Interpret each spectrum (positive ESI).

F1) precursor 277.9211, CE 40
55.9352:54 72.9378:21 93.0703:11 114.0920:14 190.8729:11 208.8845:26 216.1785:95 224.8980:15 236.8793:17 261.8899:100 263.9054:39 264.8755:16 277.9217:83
Reads as inorganic or metal-containing ion. Confidence 0.80. The spectrum may be mixed. RT = 3.3 min

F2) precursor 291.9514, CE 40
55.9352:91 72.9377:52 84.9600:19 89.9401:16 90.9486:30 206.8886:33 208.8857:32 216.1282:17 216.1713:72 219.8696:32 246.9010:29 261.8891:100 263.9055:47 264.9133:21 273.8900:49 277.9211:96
Reads as inorganic or metal-containing ion. Confidence 0.80. The spectrum may be mixed. RT = 3.3 min

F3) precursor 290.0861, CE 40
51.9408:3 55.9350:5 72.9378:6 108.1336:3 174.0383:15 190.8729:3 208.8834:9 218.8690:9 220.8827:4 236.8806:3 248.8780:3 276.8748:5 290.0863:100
Composition C10H13N5NaO4+; not identified further. This scan alone may not settle the call. RT = 3.3 min

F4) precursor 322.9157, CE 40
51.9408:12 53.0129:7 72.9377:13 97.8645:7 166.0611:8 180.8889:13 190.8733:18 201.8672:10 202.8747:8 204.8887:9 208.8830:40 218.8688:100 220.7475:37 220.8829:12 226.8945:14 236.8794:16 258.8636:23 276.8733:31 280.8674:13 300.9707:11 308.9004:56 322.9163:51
Reads as inorganic or metal-containing ion. Confidence 0.80. RT = 3.3 min

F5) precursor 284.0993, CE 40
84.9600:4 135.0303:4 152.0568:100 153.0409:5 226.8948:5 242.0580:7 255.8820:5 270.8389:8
C10H14N5O5+; most likely C10H13N5O5 as [M+H]+. No structure assigned. This ion alone may not settle the call. Confidence 0.90. The spectrum may be mixed. RT = 3.3 min.
Fragment ions: m/z 135.0303 C5H3N4O+ (loss of C5H11NO4); m/z 152.0568 C5H6N5O+ (loss of C5H8O4); m/z 153.0409 C5H5N4O2+ (loss of C5H9NO3)

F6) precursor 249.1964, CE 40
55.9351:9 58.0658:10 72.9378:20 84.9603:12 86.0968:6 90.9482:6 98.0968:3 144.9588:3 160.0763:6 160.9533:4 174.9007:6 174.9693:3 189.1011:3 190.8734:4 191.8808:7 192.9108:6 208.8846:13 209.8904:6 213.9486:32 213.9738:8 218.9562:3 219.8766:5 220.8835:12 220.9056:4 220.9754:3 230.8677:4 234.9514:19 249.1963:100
Reads as inorganic or metal-containing ion. Confidence 0.80. The spectrum may be mixed. RT = 3.3 min

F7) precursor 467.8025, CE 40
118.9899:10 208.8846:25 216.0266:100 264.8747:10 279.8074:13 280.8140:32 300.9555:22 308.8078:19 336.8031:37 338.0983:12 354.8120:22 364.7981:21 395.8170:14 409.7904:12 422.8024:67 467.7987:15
Reads as inorganic or metal-containing ion. Confidence 0.80. RT = 3.3 min

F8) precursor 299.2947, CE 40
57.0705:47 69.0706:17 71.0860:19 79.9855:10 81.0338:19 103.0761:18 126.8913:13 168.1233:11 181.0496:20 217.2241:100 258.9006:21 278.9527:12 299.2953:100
Tentative composition C19H39O2+. RT = 3.3 min

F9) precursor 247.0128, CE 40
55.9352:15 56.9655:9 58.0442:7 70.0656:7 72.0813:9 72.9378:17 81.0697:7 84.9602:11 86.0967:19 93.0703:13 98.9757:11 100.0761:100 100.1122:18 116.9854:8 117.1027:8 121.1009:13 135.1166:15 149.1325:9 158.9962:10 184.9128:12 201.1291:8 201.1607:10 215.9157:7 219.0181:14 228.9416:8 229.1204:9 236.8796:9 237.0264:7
Unassigned. The spectrum may be mixed. RT = 3.3 min

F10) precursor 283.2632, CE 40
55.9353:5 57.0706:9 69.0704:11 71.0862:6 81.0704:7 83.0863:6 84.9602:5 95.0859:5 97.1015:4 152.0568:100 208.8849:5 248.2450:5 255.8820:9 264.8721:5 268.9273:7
Tentative composition C18H35O2+. The call may need more than this one scan. Some main peaks are unassigned, so the spectrum may be mixed. The spectrum may be mixed. RT = 3.3 min

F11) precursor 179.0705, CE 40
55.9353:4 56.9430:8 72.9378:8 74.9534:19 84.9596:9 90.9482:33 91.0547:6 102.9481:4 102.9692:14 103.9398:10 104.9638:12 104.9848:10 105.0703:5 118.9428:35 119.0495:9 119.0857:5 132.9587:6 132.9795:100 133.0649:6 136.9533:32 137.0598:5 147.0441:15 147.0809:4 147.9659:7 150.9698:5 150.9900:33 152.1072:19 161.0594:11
Tentative composition C10H11O3+. The call may need more than this one scan. Some main peaks are unassigned, so the spectrum may be mixed. The spectrum may be mixed. RT = 3.3 min

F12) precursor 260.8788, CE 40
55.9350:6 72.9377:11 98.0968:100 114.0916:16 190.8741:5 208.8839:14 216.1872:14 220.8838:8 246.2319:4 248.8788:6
Unassigned. The spectrum may be mixed. RT = 3.3 min

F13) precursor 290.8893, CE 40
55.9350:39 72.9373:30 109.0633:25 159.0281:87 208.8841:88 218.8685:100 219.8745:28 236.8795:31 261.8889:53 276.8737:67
Reads as inorganic or metal-containing ion. Confidence 0.80. The spectrum may be mixed. RT = 3.3 min

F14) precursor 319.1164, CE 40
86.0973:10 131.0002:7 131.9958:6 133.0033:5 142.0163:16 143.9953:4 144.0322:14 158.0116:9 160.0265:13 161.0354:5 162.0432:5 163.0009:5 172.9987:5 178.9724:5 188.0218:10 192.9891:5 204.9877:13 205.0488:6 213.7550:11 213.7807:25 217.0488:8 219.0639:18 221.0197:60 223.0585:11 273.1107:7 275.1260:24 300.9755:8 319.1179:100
Mass differences fit CH2O2 to 273.1107. Small ions: 86.0973 C5H12N+. Commonly read as 86.0973 (leucine or isoleucine immonium), though other structures fit. RT = 3.3 min

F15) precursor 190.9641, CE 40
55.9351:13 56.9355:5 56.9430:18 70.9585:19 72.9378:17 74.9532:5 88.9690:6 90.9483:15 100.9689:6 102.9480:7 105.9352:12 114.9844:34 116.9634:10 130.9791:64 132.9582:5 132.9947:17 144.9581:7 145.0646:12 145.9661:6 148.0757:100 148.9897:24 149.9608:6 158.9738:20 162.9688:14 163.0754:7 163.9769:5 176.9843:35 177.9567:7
Reads as inorganic or metal-containing ion. Confidence 0.80. The spectrum may be mixed. RT = 3.3 min

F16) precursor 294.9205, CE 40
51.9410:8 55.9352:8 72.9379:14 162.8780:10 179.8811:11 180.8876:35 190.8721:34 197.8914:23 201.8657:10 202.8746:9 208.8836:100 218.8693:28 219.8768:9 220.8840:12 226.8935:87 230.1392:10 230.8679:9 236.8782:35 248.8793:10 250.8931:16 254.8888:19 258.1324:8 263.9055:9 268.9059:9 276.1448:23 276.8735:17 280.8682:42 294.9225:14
Reads as inorganic or metal-containing ion. Confidence 0.80. The spectrum may be mixed. RT = 3.3 min

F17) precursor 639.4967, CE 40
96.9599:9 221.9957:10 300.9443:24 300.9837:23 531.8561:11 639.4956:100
Tentative composition C39H68NaO5+. This ion alone may not settle the call. RT = 3.3 min

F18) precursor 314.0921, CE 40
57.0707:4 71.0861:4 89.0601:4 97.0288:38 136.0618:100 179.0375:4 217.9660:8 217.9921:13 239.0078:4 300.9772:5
[M+H]+ of C11H15N5O4S; best candidate, uncertain: 5'-Deoxy-5'-(methylsulfinyl)adenosine, C[S+]([O-])CC1OC(n2cnc3c(N)ncnc32)C(O)C1O. Class: 5'-deoxyribonucleosides. Confidence 0.70. RT = 3.3 min.
Fragment ions: m/z 57.0707 C4H9+; m/z 71.0861 C5H11+; m/z 89.0601 C4H9O2+; m/z 97.0288 C5H5O2+; m/z 179.0375 C6H11O4S+ (loss of C5H5N5)
Chance of each structure for C11H15N5O4S [M+H]+: 5'-Deoxy-5'-(methylsulfinyl)adenosine, C[S+]([O-])CC1OC(n2cnc3c(N)ncnc32)C(O)C1O: 0.70; not listed: 0.30

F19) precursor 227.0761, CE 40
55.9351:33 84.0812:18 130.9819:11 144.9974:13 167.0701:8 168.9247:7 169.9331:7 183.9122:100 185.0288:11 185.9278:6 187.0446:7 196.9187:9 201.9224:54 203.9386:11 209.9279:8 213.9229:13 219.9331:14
Unknown. The spectrum may be mixed. RT = 3.3 min

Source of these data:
Organism or sample type: Triticum aestivum
Acquired on: Thermo Q Exactive HF-X Orbitrap
This injection: extract: 80% methanol; method: positive polarity, C18; material: grain; strain: Zhengmai 7698; chromatography: Reversed phase; Thermo Hypersil GOLD C18 (100 x 2.1mm, 1.9um); sample source: wheat grains
Study: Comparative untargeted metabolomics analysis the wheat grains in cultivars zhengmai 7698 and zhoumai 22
